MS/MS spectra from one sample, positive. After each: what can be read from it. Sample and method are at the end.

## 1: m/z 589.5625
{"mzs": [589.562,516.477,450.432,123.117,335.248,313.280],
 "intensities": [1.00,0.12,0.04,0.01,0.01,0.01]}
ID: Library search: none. Formula candidates: C38H73N2O2+ 0.18. Low-mass fragments fit 123.117 C9H15+. Elutes at 7.5 min.

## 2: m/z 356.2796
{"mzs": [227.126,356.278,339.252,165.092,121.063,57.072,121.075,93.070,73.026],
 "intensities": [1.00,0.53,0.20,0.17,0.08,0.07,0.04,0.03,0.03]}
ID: The ion is C20H38NO4+. This scan alone may not settle the call. Elutes at 7.5 min.

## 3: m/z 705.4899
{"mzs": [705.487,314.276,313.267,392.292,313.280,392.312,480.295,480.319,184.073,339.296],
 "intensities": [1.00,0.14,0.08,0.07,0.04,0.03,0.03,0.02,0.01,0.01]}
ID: Tentative composition C43H70KO5+. This ion alone may not settle the call. Elutes at 7.5 min.

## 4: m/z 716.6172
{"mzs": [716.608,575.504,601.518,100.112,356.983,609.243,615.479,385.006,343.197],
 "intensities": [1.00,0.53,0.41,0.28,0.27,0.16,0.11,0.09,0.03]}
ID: Tentative composition C45H82NO5+. Confidence 0.50. Elutes at 7.6 min.
Fragment ions: 601.518 = C39H69O4+ | 575.504 = C37H67O4+ | 100.112 = C6H14N+

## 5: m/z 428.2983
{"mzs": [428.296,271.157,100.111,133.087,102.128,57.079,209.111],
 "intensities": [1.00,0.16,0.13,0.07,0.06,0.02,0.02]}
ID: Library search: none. Formula: undetermined. Low-mass fragments fit 133.087 C6H13O3+, 102.128 C6H16N+, 100.111 C6H14N+. Elutes at 7.6 min.

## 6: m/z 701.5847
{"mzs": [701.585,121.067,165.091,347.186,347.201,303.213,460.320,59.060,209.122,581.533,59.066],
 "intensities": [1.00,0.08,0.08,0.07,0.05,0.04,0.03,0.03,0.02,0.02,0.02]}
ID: Tentative composition C43H77N2O5+. This ion alone may not settle the call. Confidence 0.62. Elutes at 7.6 min.
Fragment ions: 701.585 = C43H77N2O5+ (precursor) | 581.533 = C40H69O2+ | 460.320 = C28H44O5+• | 347.201 = C24H27O2+ | 347.186 = C20H27O5+ | 165.091 = C10H13O2+ | 59.060 = C2H7N2+

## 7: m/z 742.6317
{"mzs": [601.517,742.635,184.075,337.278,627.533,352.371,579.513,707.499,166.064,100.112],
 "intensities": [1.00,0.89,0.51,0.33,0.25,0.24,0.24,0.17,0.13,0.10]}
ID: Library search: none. Formula candidates: C47H84NO5+ 0.38. Low-mass fragments fit 100.112 C6H14N+. Elutes at 7.6 min.

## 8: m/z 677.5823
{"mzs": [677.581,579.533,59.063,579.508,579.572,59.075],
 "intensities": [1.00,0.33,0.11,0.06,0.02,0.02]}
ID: Tentative composition C41H77N2O5+. This ion alone may not settle the call. Confidence 0.83. Elutes at 7.7 min.
Fragment ions: 677.581 = C41H77N2O5+ (precursor) | 579.572 = C38H75O3+ loss of C3H2N2O2 | 579.533 = C37H71O4+ loss of C4H6N2O | 579.508 = C35H67N2O4+ loss of C6H10O

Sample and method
Method: positive mode
Run type: pooled QC
Data set: Metabolomics Workbench ST000671 - GNPS - LCR/HCR rat mitochondrial study
MassIVE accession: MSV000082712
